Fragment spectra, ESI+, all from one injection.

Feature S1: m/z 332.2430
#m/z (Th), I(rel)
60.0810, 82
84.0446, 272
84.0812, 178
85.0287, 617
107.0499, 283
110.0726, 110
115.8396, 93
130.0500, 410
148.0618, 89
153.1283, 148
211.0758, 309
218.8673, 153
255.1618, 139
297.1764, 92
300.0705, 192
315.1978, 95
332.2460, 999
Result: Small ions: 148.0618 C6H6N5+, 130.0500 C5H8NO3+, 85.0287 C4H5O2+, 84.0812 C5H10N+, 84.0446 C4H6NO+, 60.0810 C3H10N+. No confident formula. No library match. The spectrum may be mixed. Retention 8.7 min. Energy setting: 32.

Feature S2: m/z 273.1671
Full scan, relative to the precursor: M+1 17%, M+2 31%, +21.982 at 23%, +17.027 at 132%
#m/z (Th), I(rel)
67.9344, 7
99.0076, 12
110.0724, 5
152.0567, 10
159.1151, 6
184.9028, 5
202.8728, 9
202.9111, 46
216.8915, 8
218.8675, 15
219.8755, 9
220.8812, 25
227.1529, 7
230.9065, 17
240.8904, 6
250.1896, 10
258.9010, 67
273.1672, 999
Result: Likely inorganic or metal-containing ion. Retention 8.8 min. Energy setting: 32.

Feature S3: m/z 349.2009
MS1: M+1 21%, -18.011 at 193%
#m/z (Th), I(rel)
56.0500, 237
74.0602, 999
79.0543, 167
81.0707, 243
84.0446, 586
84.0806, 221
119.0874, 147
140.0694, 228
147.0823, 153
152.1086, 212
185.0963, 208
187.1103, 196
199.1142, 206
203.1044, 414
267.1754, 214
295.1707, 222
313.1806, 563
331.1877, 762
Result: Precursor loses 2 H2O to 313.1806. Small ions: 84.0806 C5H10N+, 84.0446 C4H6NO+, 79.0543 C6H7+, 74.0602 C3H8NO+, 56.0500 C3H6N+. No confident formula. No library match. Retention 8.8 min. Energy setting: 32.

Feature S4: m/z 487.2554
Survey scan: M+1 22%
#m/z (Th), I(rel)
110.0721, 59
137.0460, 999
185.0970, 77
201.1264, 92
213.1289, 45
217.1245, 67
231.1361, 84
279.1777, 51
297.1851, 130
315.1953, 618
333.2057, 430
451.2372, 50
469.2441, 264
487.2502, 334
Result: Likely formula C25H34N4O6 ([M+H]+, ion C25H35N4O6+). A better scan would help confirm this. Retention 8.7 min. Energy setting: 32.
Annotated peaks: 487.2502 = precursor; 469.2441 = C25H33N4O5+; 333.2057 = C20H29O4+; 315.1953 = C20H27O3+; 297.1851 = C20H25O2+; 185.0970 = C13H13O+; 137.0460 = C5H5N4O+; 110.0721 = C5H8N3+

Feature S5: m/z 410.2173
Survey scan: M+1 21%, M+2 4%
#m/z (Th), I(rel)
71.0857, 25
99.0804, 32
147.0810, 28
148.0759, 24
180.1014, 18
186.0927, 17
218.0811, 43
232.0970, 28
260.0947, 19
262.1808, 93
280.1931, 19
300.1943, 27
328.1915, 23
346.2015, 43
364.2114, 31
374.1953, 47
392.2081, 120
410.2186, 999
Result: Likely formula C21H31NO7 ([M+H]+, ion C21H32NO7+). Retention 8.7 min. Energy setting: 32.
Annotated peaks: 410.2186 = precursor; 392.2081 = C21H30NO6+; 364.2114 = C20H30NO5+; 346.2015 = C20H28NO4+; 328.1915 = C20H26NO3+; 262.1808 = C16H24NO2+; 232.0970 = C13H14NO3+; 218.0811 = C12H12NO3+; 180.1014 = C10H14NO2+; 148.0759 = C9H10NO+; 147.0810 = C10H11O+; 99.0804 = C6H11O+; 71.0857 = C5H11+

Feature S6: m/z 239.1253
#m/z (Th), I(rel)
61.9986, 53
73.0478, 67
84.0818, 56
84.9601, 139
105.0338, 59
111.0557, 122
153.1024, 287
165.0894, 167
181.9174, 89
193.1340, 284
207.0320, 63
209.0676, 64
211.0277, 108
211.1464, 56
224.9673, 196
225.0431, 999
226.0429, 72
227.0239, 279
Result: Likely siloxane background ion. The spectrum may be mixed. Retention 8.7 min. Energy setting: 32.

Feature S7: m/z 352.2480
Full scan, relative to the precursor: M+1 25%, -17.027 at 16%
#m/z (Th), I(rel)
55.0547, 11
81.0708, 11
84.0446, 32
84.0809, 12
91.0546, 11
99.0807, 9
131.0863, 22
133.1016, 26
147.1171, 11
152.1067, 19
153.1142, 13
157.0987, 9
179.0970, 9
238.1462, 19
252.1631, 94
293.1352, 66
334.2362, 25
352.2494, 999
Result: The ion is C20H34NO4+. A better scan would help confirm this. Retention 8.8 min. Energy setting: 32.

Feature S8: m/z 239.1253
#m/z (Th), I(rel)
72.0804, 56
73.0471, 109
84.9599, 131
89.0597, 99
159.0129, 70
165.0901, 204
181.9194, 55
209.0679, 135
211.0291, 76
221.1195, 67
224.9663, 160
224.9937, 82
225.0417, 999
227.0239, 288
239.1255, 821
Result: Likely siloxane background ion. The spectrum may be mixed. Retention 8.8 min. Energy setting: 32.

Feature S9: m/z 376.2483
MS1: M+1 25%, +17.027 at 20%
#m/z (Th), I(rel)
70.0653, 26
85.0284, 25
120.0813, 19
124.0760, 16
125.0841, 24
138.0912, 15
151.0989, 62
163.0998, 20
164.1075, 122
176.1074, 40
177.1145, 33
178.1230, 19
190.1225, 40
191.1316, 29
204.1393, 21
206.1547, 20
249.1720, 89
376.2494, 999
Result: Likely formula C22H33NO4 ([M+H]+, ion C22H34NO4+). Retention 8.7 min. Energy setting: 32.
Annotated peaks: 376.2494 = precursor; 249.1720 = C15H23NO2+•; 206.1547 = C13H20NO+; 204.1393 = C13H18NO+; 191.1316 = C12H17NO+•; 190.1225 = C12H16NO+; 178.1230 = C11H16NO+; 176.1074 = C11H14NO+; 164.1075 = C10H14NO+; 163.0998 = C10H13NO+•; 151.0989 = C9H13NO+•; 138.0912 = C8H12NO+; 124.0760 = C7H10NO+; 120.0813 = C8H10N+; 85.0284 = C4H5O2+; 70.0653 = C4H8N+

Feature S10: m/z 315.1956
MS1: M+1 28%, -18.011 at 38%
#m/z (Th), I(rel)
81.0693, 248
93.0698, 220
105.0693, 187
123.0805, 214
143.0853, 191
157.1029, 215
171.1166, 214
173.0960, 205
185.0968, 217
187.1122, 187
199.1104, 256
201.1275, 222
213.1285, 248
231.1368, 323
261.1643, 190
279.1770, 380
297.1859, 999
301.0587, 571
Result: Precursor loses H2O to 297.1859, 3 H2O to 261.1643. Small ions: 171.1166 C13H15+, 143.0853 C11H11+, 123.0805 C8H11O+, 93.0698 C7H9+. No confident formula. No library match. Retention 8.8 min. Energy setting: 32.

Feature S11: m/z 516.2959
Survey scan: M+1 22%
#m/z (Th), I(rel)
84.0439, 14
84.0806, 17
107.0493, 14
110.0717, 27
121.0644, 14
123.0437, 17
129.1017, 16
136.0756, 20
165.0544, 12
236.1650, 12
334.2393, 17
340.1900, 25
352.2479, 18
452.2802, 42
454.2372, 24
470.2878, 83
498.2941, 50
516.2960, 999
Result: Likely formula C29H41NO7 ([M+H]+, ion C29H42NO7+). Retention 8.8 min. Energy setting: 32.
Annotated peaks: 516.2960 = precursor; 452.2802 = C28H38NO4+; 352.2479 = C20H34NO4+; 340.1900 = C21H26NO3+; 236.1650 = C14H22NO2+; 165.0544 = C9H9O3+; 136.0756 = C8H10NO+; 123.0437 = C7H7O2+; 121.0644 = C8H9O+; 107.0493 = C7H7O+; 84.0806 = C5H10N+; 84.0439 = C4H6NO+

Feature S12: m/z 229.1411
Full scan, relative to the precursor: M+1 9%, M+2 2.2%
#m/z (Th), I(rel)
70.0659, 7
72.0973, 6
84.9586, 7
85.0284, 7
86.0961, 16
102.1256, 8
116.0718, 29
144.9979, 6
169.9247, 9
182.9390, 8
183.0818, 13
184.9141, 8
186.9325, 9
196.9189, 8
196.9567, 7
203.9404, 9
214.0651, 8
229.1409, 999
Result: Likely inorganic or metal-containing ion. A better scan would help confirm this. Retention 8.7 min. Energy setting: 32.

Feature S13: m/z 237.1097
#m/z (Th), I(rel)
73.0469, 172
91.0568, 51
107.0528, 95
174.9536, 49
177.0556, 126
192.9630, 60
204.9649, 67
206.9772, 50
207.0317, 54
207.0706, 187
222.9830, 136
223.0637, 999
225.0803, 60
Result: Likely siloxane background ion. The spectrum may be mixed. Retention 8.8 min. Energy setting: 32.

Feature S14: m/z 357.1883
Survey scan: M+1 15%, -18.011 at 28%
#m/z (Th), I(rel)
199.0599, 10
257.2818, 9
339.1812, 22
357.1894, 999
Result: Tentative composition C16H30NaO7+. This ion alone may not settle the call. Retention 8.7 min. Energy setting: 32.

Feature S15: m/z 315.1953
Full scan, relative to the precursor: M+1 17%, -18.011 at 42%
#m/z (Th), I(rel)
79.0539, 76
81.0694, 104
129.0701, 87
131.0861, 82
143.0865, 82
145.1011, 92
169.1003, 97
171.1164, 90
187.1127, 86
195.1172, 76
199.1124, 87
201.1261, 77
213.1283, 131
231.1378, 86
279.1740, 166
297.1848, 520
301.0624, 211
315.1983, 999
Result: Precursor loses H2O to 297.1848, 2 H2O to 279.1740. Small ions: 145.1011 C11H13+, 131.0861 C10H11+, 129.0701 C10H9+, 81.0694 C6H9+, 79.0539 C6H7+. No confident formula. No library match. Retention 8.8 min. Energy setting: 32.

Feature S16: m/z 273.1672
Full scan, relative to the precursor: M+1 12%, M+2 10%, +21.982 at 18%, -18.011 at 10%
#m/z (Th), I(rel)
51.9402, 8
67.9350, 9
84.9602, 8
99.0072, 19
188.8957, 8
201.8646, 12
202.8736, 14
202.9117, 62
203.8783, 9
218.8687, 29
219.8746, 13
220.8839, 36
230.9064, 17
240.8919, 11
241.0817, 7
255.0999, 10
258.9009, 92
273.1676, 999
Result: Likely inorganic or metal-containing ion. Retention 8.7 min. Energy setting: 32.

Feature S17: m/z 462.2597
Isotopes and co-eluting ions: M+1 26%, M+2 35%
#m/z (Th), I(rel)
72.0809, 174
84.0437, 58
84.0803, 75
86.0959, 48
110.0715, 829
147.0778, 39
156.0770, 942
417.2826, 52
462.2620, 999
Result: Tentative composition C24H36N3O6+. Retention 8.7 min. Energy setting: 32.
Annotated peaks: 462.2620 = precursor; 156.0770 = C6H10N3O2+; 110.0715 = C5H8N3+; 86.0959 = C5H12N+; 84.0803 = C5H10N+; 84.0437 = C4H6NO+; 72.0809 = C4H10N+

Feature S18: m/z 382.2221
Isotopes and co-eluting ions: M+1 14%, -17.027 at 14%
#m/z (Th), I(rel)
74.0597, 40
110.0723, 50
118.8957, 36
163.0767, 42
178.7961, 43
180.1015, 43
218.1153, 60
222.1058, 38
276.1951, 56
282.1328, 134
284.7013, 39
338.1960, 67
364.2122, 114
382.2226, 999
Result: Tentative composition C20H32NO6+. Retention 8.8 min. Energy setting: 32.

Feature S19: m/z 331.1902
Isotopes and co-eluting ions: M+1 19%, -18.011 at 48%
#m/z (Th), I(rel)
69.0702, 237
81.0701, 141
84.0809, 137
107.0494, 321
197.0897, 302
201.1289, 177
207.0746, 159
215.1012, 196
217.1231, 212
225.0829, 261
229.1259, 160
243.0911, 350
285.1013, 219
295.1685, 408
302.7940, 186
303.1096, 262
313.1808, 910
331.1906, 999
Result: Precursor loses H2O to 313.1808, 2 H2O to 295.1685. Small ions: 107.0494 C7H7O+, 84.0809 C5H10N+, 81.0701 C6H9+, 69.0702 C5H9+. No confident formula. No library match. Retention 8.8 min. Energy setting: 32.

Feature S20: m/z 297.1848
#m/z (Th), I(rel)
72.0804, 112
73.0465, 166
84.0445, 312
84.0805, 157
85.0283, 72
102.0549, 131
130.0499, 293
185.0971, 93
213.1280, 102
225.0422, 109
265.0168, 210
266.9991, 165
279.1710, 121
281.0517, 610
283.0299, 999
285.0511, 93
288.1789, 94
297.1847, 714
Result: Small ions: 85.0283 C4H5O2+, 84.0805 C5H10N+, 84.0445 C4H6NO+, 72.0804 C4H10N+. No confident formula. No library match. The spectrum may be mixed. Retention 8.7 min. Energy setting: 32.

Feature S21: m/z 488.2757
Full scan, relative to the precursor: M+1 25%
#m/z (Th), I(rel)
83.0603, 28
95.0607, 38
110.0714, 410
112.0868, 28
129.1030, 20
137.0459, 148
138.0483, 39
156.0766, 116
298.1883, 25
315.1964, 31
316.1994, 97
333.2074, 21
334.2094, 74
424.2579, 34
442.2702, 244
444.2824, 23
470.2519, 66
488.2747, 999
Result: Tentative composition C26H38N3O6+. This ion alone may not settle the call. Retention 8.7 min. Energy setting: 32.
Annotated peaks: 488.2747 = precursor; 442.2702 = C25H36N3O4+; 333.2074 = C20H29O4+; 315.1964 = C20H27O3+; 156.0766 = C6H10N3O2+; 129.1030 = C6H13N2O+; 112.0868 = C5H10N3+; 110.0714 = C5H8N3+; 95.0607 = C5H7N2+; 83.0603 = C4H7N2+

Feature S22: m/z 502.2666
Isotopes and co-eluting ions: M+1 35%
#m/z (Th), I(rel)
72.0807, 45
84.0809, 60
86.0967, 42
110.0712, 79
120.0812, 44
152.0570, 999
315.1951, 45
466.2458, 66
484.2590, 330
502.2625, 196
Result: Likely formula C25H35N5O6 ([M+H]+, ion C25H36N5O6+). Retention 8.7 min. Energy setting: 32.
Annotated peaks: 502.2625 = precursor; 466.2458 = C25H32N5O4+; 315.1951 = C20H27O3+; 152.0570 = C5H6N5O+; 120.0812 = C8H10N+; 110.0712 = C5H8N3+; 86.0967 = C5H12N+; 84.0809 = C5H10N+; 72.0807 = C4H10N+
Structure candidates for C25H35N5O6 [M+H]+, most likely first: O=C(CCCC=CCC1C(=O)CC(O)C1C=CC(O)CCCCCO)Nc1nc2[nH]cnc2c(=O)[nH]1 (in silico) (0.16); not listed (0.84)

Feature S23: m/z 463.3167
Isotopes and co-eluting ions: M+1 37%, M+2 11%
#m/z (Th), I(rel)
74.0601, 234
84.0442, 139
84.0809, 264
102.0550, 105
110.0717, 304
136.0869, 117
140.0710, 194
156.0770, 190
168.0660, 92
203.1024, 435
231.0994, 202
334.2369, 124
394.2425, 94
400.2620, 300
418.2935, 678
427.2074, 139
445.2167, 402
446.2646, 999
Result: Tentative composition C26H43N2O5+. A better scan would help confirm this. Retention 8.8 min. Energy setting: 32.

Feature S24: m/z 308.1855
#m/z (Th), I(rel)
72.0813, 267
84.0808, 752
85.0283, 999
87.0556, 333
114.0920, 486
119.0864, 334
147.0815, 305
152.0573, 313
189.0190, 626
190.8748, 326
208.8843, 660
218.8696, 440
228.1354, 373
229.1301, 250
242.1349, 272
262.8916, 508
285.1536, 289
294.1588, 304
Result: Tentative composition C17H26NO4+. The spectrum may be mixed. Retention 8.7 min. Energy setting: 32.

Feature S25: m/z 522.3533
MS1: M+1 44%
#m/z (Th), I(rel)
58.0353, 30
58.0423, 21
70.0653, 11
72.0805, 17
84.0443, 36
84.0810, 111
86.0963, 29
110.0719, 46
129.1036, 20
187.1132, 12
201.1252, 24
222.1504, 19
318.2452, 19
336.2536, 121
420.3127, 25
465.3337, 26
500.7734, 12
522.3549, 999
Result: Tentative composition C28H48N3O6+. A better scan would help confirm this. Retention 8.8 min. Energy setting: 32.
Annotated peaks: 522.3549 = precursor; 465.3337 = C26H45N2O5+; 420.3127 = C25H42NO4+; 336.2536 = C20H34NO3+; 110.0719 = C5H8N3+; 86.0963 = C5H12N+; 84.0810 = C5H10N+; 84.0443 = C4H6NO+; 72.0805 = C4H10N+; 70.0653 = C4H8N+

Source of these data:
Source: Homo sapiens
MS platform: Thermo Q Exactive HF-X Orbitrap
Clinical group: low semen quality
Birth outcome: Live birth
Material: seminal plasma
Sample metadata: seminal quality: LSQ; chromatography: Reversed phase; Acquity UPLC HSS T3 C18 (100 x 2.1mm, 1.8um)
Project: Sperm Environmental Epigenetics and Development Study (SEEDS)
